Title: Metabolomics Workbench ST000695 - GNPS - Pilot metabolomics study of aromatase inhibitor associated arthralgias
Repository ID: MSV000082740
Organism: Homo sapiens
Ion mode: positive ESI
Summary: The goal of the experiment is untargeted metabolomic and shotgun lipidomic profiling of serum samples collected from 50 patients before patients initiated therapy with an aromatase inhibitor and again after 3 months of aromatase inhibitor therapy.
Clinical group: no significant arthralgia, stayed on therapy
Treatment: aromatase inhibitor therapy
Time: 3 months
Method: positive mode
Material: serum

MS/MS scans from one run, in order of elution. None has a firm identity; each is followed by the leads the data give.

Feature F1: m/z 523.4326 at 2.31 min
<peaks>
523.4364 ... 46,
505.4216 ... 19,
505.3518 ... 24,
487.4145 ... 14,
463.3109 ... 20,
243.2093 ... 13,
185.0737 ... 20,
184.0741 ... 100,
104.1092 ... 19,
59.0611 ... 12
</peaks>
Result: Losses from the precursor: 2 H2O to 487.4145. By mass alone: 59.0611 C2H7N2+. Formula: undetermined. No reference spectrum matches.

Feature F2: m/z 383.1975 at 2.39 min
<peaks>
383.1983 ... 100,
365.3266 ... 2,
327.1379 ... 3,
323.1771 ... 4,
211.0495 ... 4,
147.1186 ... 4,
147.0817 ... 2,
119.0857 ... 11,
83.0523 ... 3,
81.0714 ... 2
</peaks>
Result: Losses from the precursor: C4H8 to 327.1379, C2H4O2 to 323.1771. By mass alone: 119.0857 C9H11+. Formula: undetermined. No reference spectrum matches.

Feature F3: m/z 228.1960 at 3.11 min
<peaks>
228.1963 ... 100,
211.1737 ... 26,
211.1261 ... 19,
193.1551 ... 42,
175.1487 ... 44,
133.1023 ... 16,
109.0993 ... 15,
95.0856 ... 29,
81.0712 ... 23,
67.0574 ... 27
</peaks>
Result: Best ion formula, uncertain: C13H26NO2+. This scan alone may not settle the call.

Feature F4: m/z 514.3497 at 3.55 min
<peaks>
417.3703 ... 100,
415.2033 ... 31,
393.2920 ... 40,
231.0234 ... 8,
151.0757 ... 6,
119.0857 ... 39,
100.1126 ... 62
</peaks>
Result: By mass alone: 119.0857 C9H11+, 100.1126 C6H14N+. Formula: undetermined. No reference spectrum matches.

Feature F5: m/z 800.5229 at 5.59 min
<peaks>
800.5191 ... 100 (precursor),
797.9445 ... 1,
742.5925 ... 1,
742.5352 ... 5,
741.4761 ... 2 (C41H69NNaO7P+•),
741.4416 ... 12,
617.4465 ... 16,
595.4714 ... 3,
184.0735 ... 8,
86.0985 ... 1
</peaks>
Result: Likely formula C44H76NO8P ([M+Na]+, ion C44H76NNaO8P+). Confidence 0.82.

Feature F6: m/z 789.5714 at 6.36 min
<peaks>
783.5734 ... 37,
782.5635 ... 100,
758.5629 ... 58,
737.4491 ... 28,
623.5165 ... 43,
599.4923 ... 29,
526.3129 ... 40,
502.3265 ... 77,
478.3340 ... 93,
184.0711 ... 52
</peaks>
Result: Best ion formula, uncertain: C42H82N2O9P+.

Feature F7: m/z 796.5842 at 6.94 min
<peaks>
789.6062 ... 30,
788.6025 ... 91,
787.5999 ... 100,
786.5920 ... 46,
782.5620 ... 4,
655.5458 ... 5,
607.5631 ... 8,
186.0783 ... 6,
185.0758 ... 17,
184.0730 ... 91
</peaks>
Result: Ion formula C45H83NO8P+; adduct and structure open.

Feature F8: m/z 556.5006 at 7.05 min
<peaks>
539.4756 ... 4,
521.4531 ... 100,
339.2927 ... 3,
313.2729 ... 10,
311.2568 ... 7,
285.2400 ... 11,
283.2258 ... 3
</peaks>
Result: Best ion formula, uncertain: C35H67NNaO2+. Another ion of the same compound would help confirm this.

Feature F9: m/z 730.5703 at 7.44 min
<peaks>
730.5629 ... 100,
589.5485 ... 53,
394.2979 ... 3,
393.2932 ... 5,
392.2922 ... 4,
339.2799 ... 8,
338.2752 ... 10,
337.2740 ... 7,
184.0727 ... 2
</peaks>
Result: Tentative formulas, best first: C41H81NO7P+ (score 0.85, explains 89%). Top candidate: [M+H]+ of C41H80NO7P. Under C41H81NO7P+: peaks explained: 394.2979 C23H40NO4+, 392.2922 C20H43NO4P+, 337.2740 C21H37O3+. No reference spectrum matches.

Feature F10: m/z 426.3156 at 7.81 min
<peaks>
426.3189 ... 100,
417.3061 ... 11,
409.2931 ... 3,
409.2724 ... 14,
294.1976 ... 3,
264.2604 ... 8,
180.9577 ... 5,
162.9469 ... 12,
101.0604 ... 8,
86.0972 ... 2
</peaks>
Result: Losses from the precursor: NH3 to 409.2931. By mass alone: 101.0604 C5H9O2+, 86.0972 C5H12N+. Formula: undetermined. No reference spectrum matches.

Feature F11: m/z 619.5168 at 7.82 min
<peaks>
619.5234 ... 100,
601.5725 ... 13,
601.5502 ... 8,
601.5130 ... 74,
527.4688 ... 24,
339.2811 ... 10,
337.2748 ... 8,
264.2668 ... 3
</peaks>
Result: Losses from the precursor: H2O to 601.5130. Tentative formulas, best first: C41H67N2O2+ (score 0.18, explains 65%). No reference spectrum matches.

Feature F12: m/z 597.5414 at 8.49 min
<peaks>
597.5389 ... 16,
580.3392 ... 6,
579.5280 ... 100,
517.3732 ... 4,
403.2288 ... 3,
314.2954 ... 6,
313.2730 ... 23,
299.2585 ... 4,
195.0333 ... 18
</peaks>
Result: Ion formula C37H73O5+; adduct and structure open. Another ion of the same compound would help confirm this.

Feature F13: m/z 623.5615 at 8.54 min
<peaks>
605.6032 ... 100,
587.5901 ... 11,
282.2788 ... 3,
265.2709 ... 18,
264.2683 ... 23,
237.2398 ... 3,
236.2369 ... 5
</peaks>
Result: Best ion formula, uncertain: C39H75O5+. Some main peaks are unassigned, so the spectrum may be mixed.

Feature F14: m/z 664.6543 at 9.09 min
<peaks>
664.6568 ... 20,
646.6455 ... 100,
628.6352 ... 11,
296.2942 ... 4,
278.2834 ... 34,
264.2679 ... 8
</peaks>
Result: Losses from the precursor: H2O to 646.6455, 2 H2O to 628.6352. Formula: undetermined. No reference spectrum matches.

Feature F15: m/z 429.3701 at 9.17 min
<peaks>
429.3704 ... 100 (precursor),
383.3372 ... 3,
371.0532 ... 15,
247.1712 ... 3 (C16H23O2+ (C13H26 lost)),
205.1231 ... 3 (C13H17O2+),
195.0385 ... 5,
195.0273 ... 2,
165.0905 ... 27 (C10H13O2+),
163.1128 ... 5 (C11H15O+),
149.0938 ... 2
</peaks>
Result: Likely formula C29H48O2 ([M+H]+, ion C29H49O2+). Class: Prenol lipids. Confidence 0.80.
Chance of each structure for C29H48O2 [M+H]+: Cc1c(C)c2c(c(C)c1O)CCC(C)(C=CCC(C)CCCC(C)CCCC(C)C)O2 0.25; C=C(C)C(CCC(C)CCCC(C)C)CCC1(C)CCc2c(C)c(O)c(C)c(C)c2O1 0.03; none of these 0.72

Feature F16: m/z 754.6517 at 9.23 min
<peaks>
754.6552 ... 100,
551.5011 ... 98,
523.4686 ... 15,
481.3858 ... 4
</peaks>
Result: Tentative formulas, best first: C45H88NO7+ (score 0.67, explains 72%). Under C45H88NO7+: fragments: 551.5011 C35H67O4+, 481.3858 C29H53O5+. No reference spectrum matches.

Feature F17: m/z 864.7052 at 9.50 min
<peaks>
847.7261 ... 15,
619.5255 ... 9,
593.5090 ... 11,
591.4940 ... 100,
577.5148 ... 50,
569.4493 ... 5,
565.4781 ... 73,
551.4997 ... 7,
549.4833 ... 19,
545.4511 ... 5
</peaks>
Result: Ion formula C55H94NO6+; adduct and structure open. This scan alone may not settle the call.

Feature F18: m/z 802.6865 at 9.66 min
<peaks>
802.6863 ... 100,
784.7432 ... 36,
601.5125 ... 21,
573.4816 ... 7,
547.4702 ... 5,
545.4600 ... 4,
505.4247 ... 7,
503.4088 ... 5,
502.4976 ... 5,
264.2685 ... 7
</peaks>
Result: Best ion formula, uncertain: C50H92NO6+.

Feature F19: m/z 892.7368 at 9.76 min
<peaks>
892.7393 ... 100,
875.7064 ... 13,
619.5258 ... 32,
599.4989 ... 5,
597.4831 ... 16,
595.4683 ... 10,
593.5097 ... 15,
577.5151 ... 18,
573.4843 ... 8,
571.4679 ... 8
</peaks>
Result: Ion formula C57H98NO6+; adduct and structure open. This scan alone may not settle the call.

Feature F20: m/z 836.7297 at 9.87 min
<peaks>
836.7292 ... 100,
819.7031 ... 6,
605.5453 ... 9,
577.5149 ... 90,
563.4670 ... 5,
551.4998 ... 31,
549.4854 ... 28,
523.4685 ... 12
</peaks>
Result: Best ion formula, uncertain: C51H98NO7+. The call may need more than this one scan.

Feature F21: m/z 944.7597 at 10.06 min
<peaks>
944.7622 ... 100 (precursor),
927.7328 ... 5,
671.4973 ... 4 (C43H68NaO4+),
647.4996 ... 1,
645.4832 ... 1 (C41H66NaO4+),
625.5144 ... 4 (C39H70NaO4+),
623.4988 ... 21 (C39H68NaO4+),
599.4997 ... 13 (C37H68NaO4+),
597.4818 ... 1 (C37H66NaO4+),
313.2725 ... 2 (C19H37O3+)
</peaks>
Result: Best ion formula, uncertain: C59H103NNaO6+. Another ion of the same compound would help confirm this. Confidence 0.90.

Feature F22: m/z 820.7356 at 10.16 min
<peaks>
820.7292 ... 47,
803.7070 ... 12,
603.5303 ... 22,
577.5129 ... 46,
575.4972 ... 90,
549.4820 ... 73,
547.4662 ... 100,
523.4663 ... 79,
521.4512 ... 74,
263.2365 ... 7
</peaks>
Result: Ion formula C51H98NO6+; adduct and structure open. This scan alone may not settle the call. Some main peaks are unassigned, so the spectrum may be mixed.

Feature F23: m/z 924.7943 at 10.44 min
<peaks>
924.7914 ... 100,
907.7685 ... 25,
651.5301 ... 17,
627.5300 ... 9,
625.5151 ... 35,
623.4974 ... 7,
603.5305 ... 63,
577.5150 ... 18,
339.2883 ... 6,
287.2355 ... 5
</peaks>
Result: Best ion formula, uncertain: C59H104NO6+. The selected precursor is its M+2 isotope peak.

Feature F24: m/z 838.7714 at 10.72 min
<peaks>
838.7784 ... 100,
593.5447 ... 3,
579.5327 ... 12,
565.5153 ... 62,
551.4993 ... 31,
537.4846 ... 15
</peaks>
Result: Best ion formula, uncertain: C52H102NO6+. The selected precursor is its M+2 isotope peak.

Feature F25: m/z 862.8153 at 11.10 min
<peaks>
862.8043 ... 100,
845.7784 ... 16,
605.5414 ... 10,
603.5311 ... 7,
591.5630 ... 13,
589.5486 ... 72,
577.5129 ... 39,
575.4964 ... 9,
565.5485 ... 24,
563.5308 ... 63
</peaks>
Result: Best ion formula, uncertain: C55H108NO5+. Another ion of the same compound would help confirm this.

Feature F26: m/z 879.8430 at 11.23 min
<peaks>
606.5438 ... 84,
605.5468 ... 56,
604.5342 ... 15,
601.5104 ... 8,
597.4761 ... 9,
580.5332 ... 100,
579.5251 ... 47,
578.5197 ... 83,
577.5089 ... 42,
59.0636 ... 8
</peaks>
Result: Best ion formula, uncertain: C55H111N2O5+. Another ion of the same compound would help confirm this.

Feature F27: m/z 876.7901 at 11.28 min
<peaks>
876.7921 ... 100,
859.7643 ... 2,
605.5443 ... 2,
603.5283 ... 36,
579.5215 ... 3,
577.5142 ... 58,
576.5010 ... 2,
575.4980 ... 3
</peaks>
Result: Ion formula C55H104NO6+; adduct and structure open. The selected precursor is its M+2 isotope peak.

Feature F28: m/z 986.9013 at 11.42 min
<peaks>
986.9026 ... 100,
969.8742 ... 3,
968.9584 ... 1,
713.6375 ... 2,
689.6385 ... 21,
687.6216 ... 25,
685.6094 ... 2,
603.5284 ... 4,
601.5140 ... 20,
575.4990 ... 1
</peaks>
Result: Best ion formula, uncertain: C63H118NO6+. The selected precursor is its M+2 isotope peak.

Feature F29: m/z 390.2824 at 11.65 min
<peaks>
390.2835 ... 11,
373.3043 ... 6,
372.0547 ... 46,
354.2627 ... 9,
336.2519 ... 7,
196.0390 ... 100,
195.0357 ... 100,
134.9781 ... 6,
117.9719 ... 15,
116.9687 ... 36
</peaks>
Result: Best ion formula, uncertain: C20H40NO6+. The call may need more than this one scan. Some main peaks are unassigned, so the spectrum may be mixed.

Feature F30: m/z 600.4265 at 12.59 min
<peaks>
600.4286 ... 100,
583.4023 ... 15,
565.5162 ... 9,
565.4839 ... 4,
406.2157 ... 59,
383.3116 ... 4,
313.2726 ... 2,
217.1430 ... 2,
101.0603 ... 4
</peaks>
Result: Losses from the precursor: NH3 to 583.4023. By mass alone: 101.0603 C5H9O2+. Formula: undetermined. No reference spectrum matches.
